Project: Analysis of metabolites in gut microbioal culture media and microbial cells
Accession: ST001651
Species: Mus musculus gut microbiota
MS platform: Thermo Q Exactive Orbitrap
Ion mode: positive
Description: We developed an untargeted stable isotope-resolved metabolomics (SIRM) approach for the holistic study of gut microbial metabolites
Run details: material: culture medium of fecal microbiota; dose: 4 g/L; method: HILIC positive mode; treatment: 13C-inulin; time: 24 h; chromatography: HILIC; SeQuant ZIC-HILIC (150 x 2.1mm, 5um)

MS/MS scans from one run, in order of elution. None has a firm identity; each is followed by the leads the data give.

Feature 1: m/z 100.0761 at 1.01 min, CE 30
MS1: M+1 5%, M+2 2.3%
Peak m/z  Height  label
54.035  0.12  C3H4N+ (C2H6O lost)
55.055  0.53  C4H7+ (CH3NO lost)
56.050  0.24  C3H6N+ (C2H4O lost)
58.066  0.47  C3H8N+ (C2H2O lost)
59.061  0.18
70.066  0.06  C4H8N+ (CH2O lost)
71.061  0.97
72.081  0.71  C4H10N+ (CO lost)
74.097  0.04
82.066  0.09  C5H8N+ (H2O lost)
85.089  0.04
98.072  0.05
98.097  0.21
100.076  1.00  C5H10NO+ (precursor)
Result: Ion formula C5H10NO+; adduct and structure open.

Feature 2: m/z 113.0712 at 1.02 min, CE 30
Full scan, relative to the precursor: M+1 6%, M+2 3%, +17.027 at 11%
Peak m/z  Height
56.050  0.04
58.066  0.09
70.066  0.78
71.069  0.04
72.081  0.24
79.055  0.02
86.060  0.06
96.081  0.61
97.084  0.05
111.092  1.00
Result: Neutral losses: HNCO to 70.066. Low-mass fragments fit 86.060 C4H8NO+, 70.066 C4H8N+.

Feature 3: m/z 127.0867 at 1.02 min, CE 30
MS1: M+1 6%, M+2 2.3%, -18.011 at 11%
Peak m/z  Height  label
56.050  0.18  C3H6N+ (C3H5NO lost)
58.066  1.00  C3H8N+ (C3H3NO lost)
68.050  0.16  C4H6N+ (C2H5NO lost)
72.081  0.46  C4H10N+ (C2HNO lost)
82.066  0.28  C5H8N+ (CH3NO lost)
83.061  0.17  C4H7N2+ (C2H4O lost)
84.081  0.29  C5H10N+ (HNCO lost)
85.077  0.30  C4H9N2+ (C2H2O lost)
91.965  0.29
100.076  0.41  C5H10NO+ (HCN lost)
116.972  0.39
118.967  0.16
125.107  0.88
127.087  0.30  C6H11N2O+ (precursor)
Result: Likely formula C6H10N2O ([M+H]+, ion C6H11N2O+).

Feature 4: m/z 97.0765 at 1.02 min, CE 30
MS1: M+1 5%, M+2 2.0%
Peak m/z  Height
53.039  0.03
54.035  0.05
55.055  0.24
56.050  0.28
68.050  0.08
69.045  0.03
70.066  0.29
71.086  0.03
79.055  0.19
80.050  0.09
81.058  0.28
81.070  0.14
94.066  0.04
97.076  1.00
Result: Neutral losses: NH3 to 80.050, HCN to 70.066, C2H4 to 69.045. Low-mass fragments fit 80.050 C5H6N+, 70.066 C4H8N+, 69.045 C3H5N2+.

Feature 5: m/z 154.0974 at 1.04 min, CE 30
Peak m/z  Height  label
70.066  0.15  C4H8N+ (C3H4N2O lost)
72.082  0.15  C4H10N+ (C3H2N2O lost)
83.061  0.15  C4H7N2+ (C3H5NO lost)
84.081  0.15  C5H10N+ (C2H2N2O lost)
91.964  0.16
109.076  0.17  C6H9N2+ (CH3NO lost)
110.071  0.17  C5H8N3+ (C2H4O lost)
110.097  0.14
111.092  1.00  C6H11N2+ (HNCO lost)
112.076  0.16  C6H10NO+ (CH2N2 lost)
112.087  0.20  C5H10N3+ (C2H2O lost)
113.964  0.17
137.107  0.15
154.097  0.44  C7H12N3O+ (precursor)
Result: Likely formula C7H11N3O ([M+H]+, ion C7H12N3O+). The spectrum may be mixed.
Ranked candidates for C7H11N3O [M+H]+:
- N-Acetylhistamine, CC(=O)NCCc1c[nH]cn1: 0.44
- something else: 0.56

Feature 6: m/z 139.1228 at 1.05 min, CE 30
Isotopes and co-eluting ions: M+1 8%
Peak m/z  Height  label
51.937  0.01
97.076  0.04  C5H9N2+ (C3H6 lost)
98.097  0.01  C6H12N+ (C2H3N lost)
111.092  0.01  C6H11N2+ (C2H4 lost)
139.123  1.00  C8H15N2+ (precursor)
Result: Likely formula C8H14N2 ([M+H]+, ion C8H15N2+).

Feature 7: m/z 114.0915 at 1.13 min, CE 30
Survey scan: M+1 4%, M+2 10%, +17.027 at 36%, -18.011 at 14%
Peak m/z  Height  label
55.055  0.12  C4H7+ (C2H5NO lost)
56.050  0.07  C3H6N+ (C3H6O lost)
58.066  0.12  C3H8N+ (C3H4O lost)
60.045  0.06  C2H6NO+ (C4H6 lost)
68.050  0.05  C4H6N+ (C2H6O lost)
70.066  0.78  C4H8N+ (C2H4O lost)
71.069  0.05
72.081  1.00  C4H10N+ (C2H2O lost)
74.097  0.08
86.061  0.06  C4H8NO+ (C2H4 lost)
96.081  0.69  C6H10N+ (H2O lost)
97.084  0.06
98.097  0.09
114.091  0.37  C6H12NO+ (precursor)
Result: Likely formula C6H11NO ([M+H]+, ion C6H12NO+).

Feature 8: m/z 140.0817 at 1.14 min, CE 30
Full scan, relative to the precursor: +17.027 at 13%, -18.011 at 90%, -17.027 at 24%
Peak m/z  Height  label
58.066  0.20  C3H8N+ (C3H2N2O lost)
70.066  0.31  C4H8N+ (C2H2N2O lost)
72.081  0.21  C4H10N+ (C2N2O lost)
84.081  0.12  C5H10N+ (CN2O lost)
85.077  0.32  C4H9N2+ (C2HNO lost)
96.081  0.14
97.076  0.27  C5H9N2+ (HNCO lost)
98.072  0.36  C4H8N3+ (C2H2O lost)
98.097  0.30
111.092  0.16
112.087  1.00  C5H10N3+ (CO lost)
123.055  0.20  C6H7N2O+ (NH3 lost)
138.091  0.84
140.082  0.47  C6H10N3O+ (precursor)
Result: Likely formula C6H9N3O ([M+H]+, ion C6H10N3O+).
Ranked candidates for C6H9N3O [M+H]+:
- histidinal, NC(C=O)Cc1c[nH]cn1: 0.16
- something else: 0.84

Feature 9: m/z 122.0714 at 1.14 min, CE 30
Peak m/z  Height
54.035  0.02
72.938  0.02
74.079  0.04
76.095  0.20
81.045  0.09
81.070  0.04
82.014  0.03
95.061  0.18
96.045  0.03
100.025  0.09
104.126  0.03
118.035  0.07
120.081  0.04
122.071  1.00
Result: Ion formula probably C6H8N3+. Another ion of the same compound would help confirm this. The spectrum may be mixed.

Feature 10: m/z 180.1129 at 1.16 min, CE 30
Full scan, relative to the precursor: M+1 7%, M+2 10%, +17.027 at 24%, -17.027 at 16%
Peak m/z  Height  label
56.050  0.24  C3H6N+
58.066  0.25  C3H8N+
97.076  0.21  C5H9N2+ (C4H5NO lost)
109.076  0.28  C6H9N2+ (C3H5NO lost)
110.071  0.24  C5H8N3+ (C4H6O lost)
111.092  0.41  C6H11N2+ (C3H3NO lost)
137.082  0.25
138.066  0.24  C6H8N3O+ (C3H6 lost)
138.102  0.66  C7H12N3+ (C2H2O lost)
139.086  0.20  C7H11N2O+ (C2H3N lost)
140.082  0.22  C6H10N3O+ (C3H4 lost)
153.102  0.42  C8H13N2O+ (HCN lost)
178.097  0.23
180.113  1.00  C9H14N3O+ (precursor)
Result: Ion formula probably C9H14N3O+.

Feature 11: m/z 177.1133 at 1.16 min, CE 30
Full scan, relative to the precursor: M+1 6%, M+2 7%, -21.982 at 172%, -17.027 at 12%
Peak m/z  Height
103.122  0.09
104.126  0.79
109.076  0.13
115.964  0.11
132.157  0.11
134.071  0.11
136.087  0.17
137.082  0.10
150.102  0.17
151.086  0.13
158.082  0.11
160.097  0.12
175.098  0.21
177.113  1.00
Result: Ion formula probably C9H13N4+. The call may need more than this one scan.

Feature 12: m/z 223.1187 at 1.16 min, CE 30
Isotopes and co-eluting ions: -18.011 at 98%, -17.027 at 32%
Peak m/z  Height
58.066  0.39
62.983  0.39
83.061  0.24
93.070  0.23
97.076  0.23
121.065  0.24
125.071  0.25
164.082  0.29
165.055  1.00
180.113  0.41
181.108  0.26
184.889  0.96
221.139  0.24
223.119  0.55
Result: Neutral losses: C2H2O to 181.108, HNCO to 180.113. Low-mass fragments fit 125.071 C6H9N2O+, 97.076 C5H9N2+, 83.061 C4H7N2+.

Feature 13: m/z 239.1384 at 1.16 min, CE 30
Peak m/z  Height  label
56.050  0.25  C3H6N+
84.081  0.33  C5H10N+
89.060  0.44
100.112  0.12  C6H14N+
103.039  0.12  C4H7O3+
133.086  0.17
139.123  0.11  C8H15N2+
176.107  0.14  C11H14NO+ (CH5NO2 lost)
193.133  1.00  C11H17N2O+ (CH2O2 lost)
194.137  0.12
195.112  0.11  C10H15N2O2+ (C2H4O lost)
212.128  0.15  C11H18NO3+ (HCN lost)
221.128  0.16  C12H17N2O2+ (H2O lost)
239.139  0.88  C12H19N2O3+ (precursor)
Result: Ion formula probably C12H19N2O3+. The spectrum may be mixed.

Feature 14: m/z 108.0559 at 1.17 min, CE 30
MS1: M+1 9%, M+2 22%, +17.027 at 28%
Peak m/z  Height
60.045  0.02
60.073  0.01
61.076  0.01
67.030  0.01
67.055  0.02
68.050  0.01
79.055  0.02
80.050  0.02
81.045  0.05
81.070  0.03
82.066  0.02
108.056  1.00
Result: Ion formula probably C5H6N3+.

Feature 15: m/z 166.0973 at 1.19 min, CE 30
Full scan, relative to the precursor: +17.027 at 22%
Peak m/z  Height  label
58.066  0.14  C3H8N+
83.061  0.15  C4H7N2+ (C4H5NO lost)
84.081  0.16  C5H10N+ (C3H2N2O lost)
97.076  0.22  C5H9N2+ (C3H3NO lost)
111.092  0.16  C6H11N2+ (C2HNO lost)
120.081  1.00
122.097  0.17
124.087  0.51  C6H10N3+ (C2H2O lost)
125.071  0.14  C6H9N2O+ (C2H3N lost)
125.082  0.13
125.107  0.20
138.102  0.14  C7H12N3+ (CO lost)
139.086  0.20  C7H11N2O+ (HCN lost)
166.097  0.62  C8H12N3O+ (precursor)
Result: Likely formula C8H11N3O ([M+H]+, ion C8H12N3O+).

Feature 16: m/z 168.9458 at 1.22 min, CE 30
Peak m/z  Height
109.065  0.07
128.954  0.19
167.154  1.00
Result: No confident match or formula. The spectrum may be mixed.

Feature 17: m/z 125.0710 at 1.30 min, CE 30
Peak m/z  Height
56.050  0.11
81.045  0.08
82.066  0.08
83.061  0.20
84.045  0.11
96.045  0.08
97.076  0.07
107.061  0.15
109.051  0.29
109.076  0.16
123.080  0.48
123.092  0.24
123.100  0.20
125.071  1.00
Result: Ion formula probably C6H9N2O+. The call may need more than this one scan. The spectrum may be mixed.

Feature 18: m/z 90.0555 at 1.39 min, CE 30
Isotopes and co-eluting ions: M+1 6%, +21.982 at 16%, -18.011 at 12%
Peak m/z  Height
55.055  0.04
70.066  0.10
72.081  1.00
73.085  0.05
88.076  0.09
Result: No confident match or formula.

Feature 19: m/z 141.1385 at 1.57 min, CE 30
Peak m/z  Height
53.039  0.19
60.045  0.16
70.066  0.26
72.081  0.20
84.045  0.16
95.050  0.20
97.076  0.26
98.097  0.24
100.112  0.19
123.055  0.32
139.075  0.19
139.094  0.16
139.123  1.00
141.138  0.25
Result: Likely formula C8H16N2 ([M+H]+, ion C8H17N2+). The spectrum may be mixed.

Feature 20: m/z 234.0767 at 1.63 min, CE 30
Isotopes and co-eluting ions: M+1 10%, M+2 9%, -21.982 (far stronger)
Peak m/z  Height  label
112.073  0.24  C4H11NNaO+
144.993  1.00  C3H6NaO3S+ (C4H11NO lost)
145.996  0.03
163.003  0.04  C3H8NaO4S+ (C4H9N lost)
234.077  0.54  C7H17NNaO4S+ (precursor)
Result: Likely formula C7H17NO4S ([M+Na]+, ion C7H17NNaO4S+).
Ranked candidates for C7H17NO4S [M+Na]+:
- C[N+](C)(CCO)CCCS(=O)(=O)[O-]: 0.32
- something else: 0.68

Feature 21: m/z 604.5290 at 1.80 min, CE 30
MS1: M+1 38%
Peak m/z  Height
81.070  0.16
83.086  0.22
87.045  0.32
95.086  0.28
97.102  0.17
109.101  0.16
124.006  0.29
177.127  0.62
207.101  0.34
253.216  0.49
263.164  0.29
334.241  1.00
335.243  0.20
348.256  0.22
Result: Low-mass fragments fit 109.101 C8H13+, 97.102 C7H13+, 95.086 C7H11+, 87.045 C4H7O2+, 83.086 C6H11+, 81.070 C6H9+.

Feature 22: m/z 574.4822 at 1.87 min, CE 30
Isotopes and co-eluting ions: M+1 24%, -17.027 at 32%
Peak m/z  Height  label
67.055  0.18  C5H7+
76.040  0.21
77.043  0.17
78.047  0.24  C6H6+•
81.070  0.40  C6H9+
83.086  0.18  C6H11+
95.086  0.47  C7H11+
97.102  0.16  C7H13+
109.101  0.33  C8H13+
123.117  0.21  C9H15+
124.006  0.31
197.081  0.18  C10H13O4+
334.240  1.00
352.251  0.38
Result: Ion formula C36H64NO4+; adduct and structure open. A better scan would help confirm this.

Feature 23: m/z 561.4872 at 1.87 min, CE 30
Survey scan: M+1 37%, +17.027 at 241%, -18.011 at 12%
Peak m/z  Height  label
57.071  0.45  C4H9+
71.086  0.42  C5H11+
78.047  0.40  C6H6+•
81.070  0.72  C6H9+
83.086  0.52  C6H11+
95.086  0.88  C7H11+
97.102  0.44  C7H13+
109.101  0.61  C8H13+
123.117  0.40  C9H15+
124.006  0.58
177.054  0.49  C10H9O3+
320.225  0.66
334.240  1.00
561.488  0.43  C36H65O4+ (precursor)
Result: Ion formula probably C36H65O4+.

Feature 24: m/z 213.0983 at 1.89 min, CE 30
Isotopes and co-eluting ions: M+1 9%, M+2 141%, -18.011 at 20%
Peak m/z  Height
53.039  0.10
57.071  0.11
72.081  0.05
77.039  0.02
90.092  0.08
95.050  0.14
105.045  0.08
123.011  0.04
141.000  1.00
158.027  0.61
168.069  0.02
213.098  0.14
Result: Ion formula probably C7H18NO4S+. The selected precursor is its M+1 isotope peak.

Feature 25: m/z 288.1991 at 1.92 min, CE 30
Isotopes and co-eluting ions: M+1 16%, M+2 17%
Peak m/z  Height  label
69.071  0.30  C5H9+
81.070  0.29  C6H9+
83.086  0.37  C6H11+
87.027  0.27  C4H7S+
95.086  0.42  C7H11+
97.102  0.28  C7H13+
101.042  0.17  C5H9S+
109.101  0.33  C8H13+
111.117  0.17  C8H15+
123.117  0.23  C9H15+
184.206  0.88  C12H26N+
242.193  0.49  C14H28NS+ (CH2O2 lost)
271.172  0.60  C15H27O2S+ (NH3 lost)
288.199  1.00  C15H30NO2S+ (precursor)
Result: [M+H]+ of C15H29NO2S; a weak lead is 2-undecyl-1,3-thiazolidine-4-carboxylic Acid, CCCCCCCCCCCC1NC(C(=O)O)CS1 or something close to it. Class: Carboxylic acids and derivatives.
Ranked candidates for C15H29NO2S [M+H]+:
- 2-undecyl-1,3-thiazolidine-4-carboxylic Acid, CCCCCCCCCCCC1NC(C(=O)O)CS1: 0.56
- 2-undecan-2-yl-1,3-thiazolidine-4-carboxylic acid, CCCCCCCCCC(C)C1NC(C(=O)O)CS1: 0.10
- something else: 0.34

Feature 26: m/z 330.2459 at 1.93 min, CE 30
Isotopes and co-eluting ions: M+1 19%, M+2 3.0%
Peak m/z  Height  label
57.071  0.55  C4H9+
61.084  0.39
69.071  0.83  C5H9+
71.086  0.36  C5H11+
81.070  0.40  C6H9+
83.086  0.73  C6H11+
95.086  0.56  C7H11+
97.102  0.50  C7H13+
109.101  0.39  C8H13+
111.117  0.35  C8H15+
115.058  0.38  C6H11S+
123.117  0.45  C9H15+
226.253  0.58  C15H32N+
330.246  1.00  C18H36NO2S+ (precursor)
Result: Ion formula probably C18H36NO2S+.

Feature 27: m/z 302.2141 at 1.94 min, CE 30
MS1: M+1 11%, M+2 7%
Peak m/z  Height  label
57.071  0.88  C4H9+
69.071  0.62  C5H9+
71.086  0.63  C5H11+
81.070  0.69  C6H9+
83.086  0.63  C6H11+
95.086  0.87  C7H11+
97.102  0.60  C7H13+
109.101  0.93  C8H13+
123.117  0.70  C9H15+
133.101  0.54  C10H13+
198.221  0.97  C13H28N+
255.210  0.46
256.209  0.50  C15H30NS+ (CH2O2 lost)
302.214  1.00  C16H32NO2S+ (precursor)
Result: [M+H]+ of C16H31NO2S; a weak lead is 2-dodecyl-1,3-thiazolidine-4-carboxylic acid, CCCCCCCCCCCCC1NC(C(=O)O)CS1 or something close to it.
Ranked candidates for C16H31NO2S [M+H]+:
- 2-dodecyl-1,3-thiazolidine-4-carboxylic acid, CCCCCCCCCCCCC1NC(C(=O)O)CS1: 0.29
- something else: 0.71

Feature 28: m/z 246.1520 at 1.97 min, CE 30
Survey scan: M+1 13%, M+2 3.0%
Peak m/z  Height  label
67.055  0.28  C5H7+
69.071  0.36  C5H9+
81.070  0.52  C6H9+
83.086  0.20  C6H11+
87.027  0.38  C4H7S+
98.984  0.59
101.042  0.20  C5H9S+
123.117  0.28  C9H15+
142.159  1.00  C9H20N+
173.021  0.25
200.146  0.49  C11H22NS+ (CH2O2 lost)
225.042  0.23
229.125  0.89  C12H21O2S+ (NH3 lost)
246.152  0.86  C12H24NO2S+ (precursor)
Result: [M+H]+ of C12H23NO2S; best candidate, uncertain: 2-octyl-1,3-thiazolidine-4-carboxylic acid, CCCCCCCCC1NC(C(=O)O)CS1.
Ranked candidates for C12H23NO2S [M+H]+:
- 2-octyl-1,3-thiazolidine-4-carboxylic acid, CCCCCCCCC1NC(C(=O)O)CS1: 0.68
- something else: 0.32

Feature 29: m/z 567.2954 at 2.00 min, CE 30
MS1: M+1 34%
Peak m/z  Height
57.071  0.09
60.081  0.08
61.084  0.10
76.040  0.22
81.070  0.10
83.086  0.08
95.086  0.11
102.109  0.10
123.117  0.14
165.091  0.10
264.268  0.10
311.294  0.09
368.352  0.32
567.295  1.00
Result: Low-mass fragments fit 123.117 C9H15+, 95.086 C7H11+, 83.086 C6H11+, 81.070 C6H9+, 76.040 C2H6NO2+, 60.081 C3H10N+.
